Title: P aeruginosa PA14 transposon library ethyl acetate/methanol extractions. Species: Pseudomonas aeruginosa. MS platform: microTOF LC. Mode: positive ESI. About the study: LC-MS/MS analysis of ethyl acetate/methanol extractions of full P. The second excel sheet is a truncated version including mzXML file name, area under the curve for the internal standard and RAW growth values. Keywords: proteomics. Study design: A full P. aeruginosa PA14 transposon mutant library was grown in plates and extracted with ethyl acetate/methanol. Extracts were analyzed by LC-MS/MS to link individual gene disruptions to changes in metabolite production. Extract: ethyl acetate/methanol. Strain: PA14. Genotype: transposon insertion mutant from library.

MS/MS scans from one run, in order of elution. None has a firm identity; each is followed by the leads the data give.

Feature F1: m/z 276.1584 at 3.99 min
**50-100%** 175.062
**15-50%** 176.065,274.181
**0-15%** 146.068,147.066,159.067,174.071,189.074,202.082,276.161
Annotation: Likely formula C16H21NO3 ([M+H]+, ion C16H22NO3+).
Structure candidates for C16H21NO3 [M+H]+, most likely first: 3-hydroxy-2-(7-hydroxyheptyl)-1H-quinolin-4-one, OCCCCCCCc1nc2ccccc2c(O)c1O (in silico) (0.11) | none of these (0.89)

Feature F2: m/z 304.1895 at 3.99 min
**50-100%** 286.180 [C18H24NO2+ (H2O lost)]
**15-50%** 159.067
**0-15%** 146.057,175.063,184.077,186.058,198.098,199.103,202.081,287.182
Annotation: Tentative composition C18H26NO3+.

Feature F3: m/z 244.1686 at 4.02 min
**50-100%** 244.171 [C16H22NO+ (precursor)]
**15-50%** 159.067
**0-15%** 130.059,160.072,172.074 [C11H10NO+ (C5H12 lost)],173.082,175.065,184.079,187.061,188.065
Annotation: Tentatively HHQ, CCCCCCCc1cc(=O)c2ccccc2[nH]1 (C16H21NO, [M+H]+). A better scan would help confirm this.
Structure candidates for C16H21NO [M+H]+, most likely first: HHQ, CCCCCCCc1cc(=O)c2ccccc2[nH]1 (0.62) | none of these (0.38)

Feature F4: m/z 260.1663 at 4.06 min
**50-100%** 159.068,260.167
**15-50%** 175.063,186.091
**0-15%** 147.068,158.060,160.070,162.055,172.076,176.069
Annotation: Reads as calcium adduct ion (CaC15H26N+).

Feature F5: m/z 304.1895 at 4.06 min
**50-100%** 286.180 [C18H24NO2+ (H2O lost)]
**15-50%** 159.068,176.068,287.181
**0-15%** 160.071,162.060,186.050,188.071 [C11H10NO2+],198.084,302.182
Annotation: Tentative composition C18H26NO3+. A better scan would help confirm this.

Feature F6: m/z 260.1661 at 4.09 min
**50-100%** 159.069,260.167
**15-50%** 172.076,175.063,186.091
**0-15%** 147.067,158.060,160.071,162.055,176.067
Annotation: Reads as calcium adduct ion (CaC15H26N+).

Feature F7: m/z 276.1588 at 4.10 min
**50-100%** 175.063,274.181
**15-50%** 159.070,176.069 [C10H10NO2+],202.086 [C12H12NO2+ (C4H10O lost)],273.203,276.161 [C16H22NO3+ (precursor)]
**0-15%** 160.040 [C9H6NO2+],178.052 [C9H8NO3+ (C7H14 lost)],188.070 [C11H10NO2+ (C5H12O lost)]
Annotation: Likely formula C16H21NO3 ([M+H]+, ion C16H22NO3+). Class: Quinolines and derivatives.
Structure candidates, most likely first: 2-heptyl-1,3-dihydroxyquinolin-4-one, CCCCCCCc1c(O)c(=O)c2ccccc2n1O as [M+H]+ (0.14) | 1-hydroxy-2-(7-hydroxyheptyl)quinolin-1-ium-4-ol, OCCCCCCCc1cc(O)c2ccccc2[n+]1O as [M+H]+ (0.11) | 3-hydroxy-2-(7-hydroxyheptyl)-1H-quinolin-4-one, OCCCCCCCc1nc2ccccc2c(O)c1O as [M+H]+ (in silico) (0.11) | none of these (0.64)

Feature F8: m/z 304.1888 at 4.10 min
**50-100%** 286.182 [C18H24NO2+ (H2O lost)]
**15-50%** 146.062,159.066,186.053,188.078,287.177,302.175
**0-15%** 175.063,200.072,304.189 [C18H26NO3+ (precursor)]
Annotation: The ion is C18H26NO3+. Class: Quinolines and derivatives. A better scan would help confirm this.

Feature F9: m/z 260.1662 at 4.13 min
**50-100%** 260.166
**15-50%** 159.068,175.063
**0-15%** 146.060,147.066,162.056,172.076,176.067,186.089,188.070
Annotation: Reads as calcium adduct ion (CaC15H26N+).

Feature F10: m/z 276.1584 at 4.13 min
**50-100%** 175.062,274.179
**15-50%** 159.066,188.073 [C11H10NO2+ (C5H12O lost)],276.159 [C16H22NO3+ (precursor)]
**0-15%** 147.070,160.071,176.066,189.077,273.203
Annotation: Likely formula C16H21NO3 ([M+H]+, ion C16H22NO3+). Class: Quinolines and derivatives.
Structure candidates, most likely first: 2-heptyl-1,3-dihydroxyquinolin-4-one, CCCCCCCc1c(O)c(=O)c2ccccc2n1O as [M+H]+ (0.14) | 1-hydroxy-2-(7-hydroxyheptyl)quinolin-1-ium-4-ol, OCCCCCCCc1cc(O)c2ccccc2[n+]1O as [M+H]+ (0.11) | 3-hydroxy-2-(7-hydroxyheptyl)-1H-quinolin-4-one, OCCCCCCCc1nc2ccccc2c(O)c1O as [M+H]+ (in silico) (0.11) | none of these (0.64)

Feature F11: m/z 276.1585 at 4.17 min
**50-100%** 175.062,274.182
**15-50%** 159.066,162.052
**0-15%** 147.065,160.073,172.075 [C11H10NO+],186.091 [C12H12NO+ (C4H10O2 lost)],188.069 [C11H10NO2+ (C5H12O lost)],202.086 [C12H12NO2+ (C4H10O lost)]
Annotation: Likely formula C16H21NO3 ([M+H]+, ion C16H22NO3+).
Structure candidates, most likely first: 2-heptyl-1,3-dihydroxyquinolin-4-one, CCCCCCCc1c(O)c(=O)c2ccccc2n1O as [M+H]+ (0.14) | 1-hydroxy-2-(7-hydroxyheptyl)quinolin-1-ium-4-ol, OCCCCCCCc1cc(O)c2ccccc2[n+]1O as [M+H]+ (0.11) | 3-hydroxy-2-(7-hydroxyheptyl)-1H-quinolin-4-one, OCCCCCCCc1nc2ccccc2c(O)c1O as [M+H]+ (in silico) (0.11) | none of these (0.64)

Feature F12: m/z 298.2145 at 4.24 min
**50-100%** 159.065,172.075 [C11H10NO+],298.215 [C20H28NO+ (precursor)]
**15-50%** 160.077 [C10H10NO+],173.080,184.074 [C12H10NO+],296.193
**0-15%** 161.068,176.068,213.029
Annotation: Tentative composition C20H28NO+. A better scan would help confirm this.
Structure candidates for C20H27NO [M+H]+, most likely first: 3-ethyl-2-non-2-enyl-1H-quinolin-4-one, CCCCCCC=CCc1[nH]c2ccccc2c(=O)c1CC (0.24) | 3-ethyl-2-non-1-enyl-1H-quinolin-4-one, CCCCCCCC=Cc1[nH]c2ccccc2c(=O)c1CC (0.08) | 2-[(Z)-undec-4-enyl]-1H-quinolin-4-one, CCCCCCC=CCCCc1cc(=O)c2ccccc2[nH]1 (0.04) | none of these (0.64)

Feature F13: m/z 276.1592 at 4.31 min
**50-100%** 175.062,274.180
**15-50%** 147.067,159.067,188.069 [C11H10NO2+ (C5H12O lost)],276.158 [C16H22NO3+ (precursor)]
**0-15%** 146.061 [C9H8NO+],176.063,202.089,273.206
Annotation: Likely formula C16H21NO3 ([M+H]+, ion C16H22NO3+). Class: Quinolines and derivatives. A better scan would help confirm this.
Structure candidates, most likely first: 2-heptyl-1,3-dihydroxyquinolin-4-one, CCCCCCCc1c(O)c(=O)c2ccccc2n1O as [M+H]+ (0.13) | 1-hydroxy-2-(7-hydroxyheptyl)quinolin-1-ium-4-ol, OCCCCCCCc1cc(O)c2ccccc2[n+]1O as [M+H]+ (0.10) | 3-hydroxy-2-(7-hydroxyheptyl)-1H-quinolin-4-one, OCCCCCCCc1nc2ccccc2c(O)c1O as [M+H]+ (in silico) (0.09) | none of these (0.68)

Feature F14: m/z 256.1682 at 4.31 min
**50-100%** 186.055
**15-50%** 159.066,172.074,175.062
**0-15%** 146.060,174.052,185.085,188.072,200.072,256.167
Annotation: Reads as calcium adduct ion (CaC13H28O2+). May be an in-source fragment.

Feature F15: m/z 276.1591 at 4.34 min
**50-100%** 175.063,274.181
**15-50%** 147.066,159.068,202.086 [C12H12NO2+ (C4H10O lost)],276.162 [C16H22NO3+ (precursor)]
**0-15%** 146.061 [C9H8NO+],176.066,188.071 [C11H10NO2+ (C5H12O lost)],273.206
Annotation: Likely formula C16H21NO3 ([M+H]+, ion C16H22NO3+). Class: Quinolines and derivatives.
Structure candidates, most likely first: 2-heptyl-1,3-dihydroxyquinolin-4-one, CCCCCCCc1c(O)c(=O)c2ccccc2n1O as [M+H]+ (0.14) | 1-hydroxy-2-(7-hydroxyheptyl)quinolin-1-ium-4-ol, OCCCCCCCc1cc(O)c2ccccc2[n+]1O as [M+H]+ (0.11) | 3-hydroxy-2-(7-hydroxyheptyl)-1H-quinolin-4-one, OCCCCCCCc1nc2ccccc2c(O)c1O as [M+H]+ (in silico) (0.11) | none of these (0.64)
